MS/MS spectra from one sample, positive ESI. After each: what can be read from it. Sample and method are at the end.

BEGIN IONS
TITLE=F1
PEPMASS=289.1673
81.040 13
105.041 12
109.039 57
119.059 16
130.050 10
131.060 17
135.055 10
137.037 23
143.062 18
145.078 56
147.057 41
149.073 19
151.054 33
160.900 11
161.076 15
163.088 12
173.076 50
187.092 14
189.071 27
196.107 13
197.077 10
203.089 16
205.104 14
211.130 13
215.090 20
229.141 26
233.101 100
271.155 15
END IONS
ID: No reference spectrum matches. No confident formula. Precursor loses H2O to 271.155, C4H8 to 233.101. Observed at 57 s.

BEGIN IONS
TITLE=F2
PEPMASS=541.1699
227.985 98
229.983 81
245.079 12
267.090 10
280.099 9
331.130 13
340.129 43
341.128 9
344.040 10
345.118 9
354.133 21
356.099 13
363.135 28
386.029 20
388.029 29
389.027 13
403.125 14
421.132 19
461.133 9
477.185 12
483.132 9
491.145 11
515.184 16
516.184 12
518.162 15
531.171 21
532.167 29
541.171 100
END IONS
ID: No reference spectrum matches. Formula candidates: C23H29N2O13+, score 0.12. Observed at 187 s.

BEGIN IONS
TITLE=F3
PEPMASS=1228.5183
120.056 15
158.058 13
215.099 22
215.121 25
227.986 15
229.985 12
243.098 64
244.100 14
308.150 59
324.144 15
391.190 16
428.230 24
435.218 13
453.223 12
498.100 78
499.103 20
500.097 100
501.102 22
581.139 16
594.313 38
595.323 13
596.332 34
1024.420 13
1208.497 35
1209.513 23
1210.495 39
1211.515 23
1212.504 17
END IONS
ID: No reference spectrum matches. No confident formula. Precursor loses H2O to 1210.495, HF to 1208.497. Observed at 217 s.

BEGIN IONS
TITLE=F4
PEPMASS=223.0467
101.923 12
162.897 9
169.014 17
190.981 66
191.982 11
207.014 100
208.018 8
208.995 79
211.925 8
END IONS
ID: Reads as inorganic or metal-containing ion. A better scan would help confirm this. Confidence 0.64. Observed at 275 s.

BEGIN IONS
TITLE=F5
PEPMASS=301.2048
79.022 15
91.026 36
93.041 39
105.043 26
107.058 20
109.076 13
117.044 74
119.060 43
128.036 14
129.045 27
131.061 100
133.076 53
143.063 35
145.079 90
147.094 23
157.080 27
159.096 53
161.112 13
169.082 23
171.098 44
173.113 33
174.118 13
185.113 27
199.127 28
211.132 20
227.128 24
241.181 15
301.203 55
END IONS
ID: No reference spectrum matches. No confident formula. Precursor loses C2H4O2 to 241.181. Observed at 302 s.

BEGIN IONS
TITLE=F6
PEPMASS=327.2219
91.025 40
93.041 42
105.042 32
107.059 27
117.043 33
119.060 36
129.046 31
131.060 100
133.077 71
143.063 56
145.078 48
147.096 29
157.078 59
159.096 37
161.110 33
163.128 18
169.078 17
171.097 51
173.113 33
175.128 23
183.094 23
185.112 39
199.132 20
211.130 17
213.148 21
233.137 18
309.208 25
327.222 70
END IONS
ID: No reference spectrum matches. No confident formula. Precursor loses H2O to 309.208. Observed at 318 s.

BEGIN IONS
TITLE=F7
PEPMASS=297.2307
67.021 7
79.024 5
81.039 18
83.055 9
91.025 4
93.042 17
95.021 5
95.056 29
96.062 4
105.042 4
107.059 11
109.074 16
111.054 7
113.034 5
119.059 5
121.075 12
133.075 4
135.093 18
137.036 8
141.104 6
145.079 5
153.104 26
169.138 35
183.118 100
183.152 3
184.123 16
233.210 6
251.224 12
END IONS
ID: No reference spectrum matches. No confident formula. Precursor loses CH2O2 to 251.224. Observed at 340 s.

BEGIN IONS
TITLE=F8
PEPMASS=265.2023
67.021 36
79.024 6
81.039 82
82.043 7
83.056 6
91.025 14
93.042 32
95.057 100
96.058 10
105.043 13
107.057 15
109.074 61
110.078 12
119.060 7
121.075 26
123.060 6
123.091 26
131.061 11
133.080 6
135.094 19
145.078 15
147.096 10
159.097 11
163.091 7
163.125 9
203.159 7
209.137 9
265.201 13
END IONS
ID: Tentative composition C14H25N4O+. Much of the strong signal is not assigned to this ion. Observed at 357 s.

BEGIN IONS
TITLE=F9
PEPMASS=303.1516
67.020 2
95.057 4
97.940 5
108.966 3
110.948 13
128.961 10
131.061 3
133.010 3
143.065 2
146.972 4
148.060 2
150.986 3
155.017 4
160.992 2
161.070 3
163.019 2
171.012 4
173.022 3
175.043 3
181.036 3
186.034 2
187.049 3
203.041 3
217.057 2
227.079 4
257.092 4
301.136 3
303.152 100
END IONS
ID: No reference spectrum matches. No confident formula. Observed at 358 s.

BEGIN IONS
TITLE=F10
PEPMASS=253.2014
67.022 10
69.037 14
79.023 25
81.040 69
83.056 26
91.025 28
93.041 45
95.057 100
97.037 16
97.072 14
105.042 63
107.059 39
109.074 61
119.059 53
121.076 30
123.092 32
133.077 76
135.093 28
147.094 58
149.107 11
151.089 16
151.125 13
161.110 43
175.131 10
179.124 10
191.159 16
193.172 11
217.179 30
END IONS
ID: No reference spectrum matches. No confident formula. Precursor loses 2 H2O to 217.179. Observed at 361 s.

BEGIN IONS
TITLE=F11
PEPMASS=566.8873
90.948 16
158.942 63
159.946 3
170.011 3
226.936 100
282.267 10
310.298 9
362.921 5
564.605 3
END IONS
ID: Reads as inorganic or metal-containing ion. Confidence 0.80. Observed at 725 s.

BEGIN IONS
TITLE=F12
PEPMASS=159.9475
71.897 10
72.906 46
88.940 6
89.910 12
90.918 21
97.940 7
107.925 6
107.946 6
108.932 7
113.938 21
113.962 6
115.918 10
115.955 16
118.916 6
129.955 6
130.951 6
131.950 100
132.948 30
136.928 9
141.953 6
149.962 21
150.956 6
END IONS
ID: Reads as inorganic or metal-containing ion. A better scan would help confirm this. Confidence 0.78. Observed at 748 s.

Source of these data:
Study organism: Rivulariaceae
Instrument: maXis
This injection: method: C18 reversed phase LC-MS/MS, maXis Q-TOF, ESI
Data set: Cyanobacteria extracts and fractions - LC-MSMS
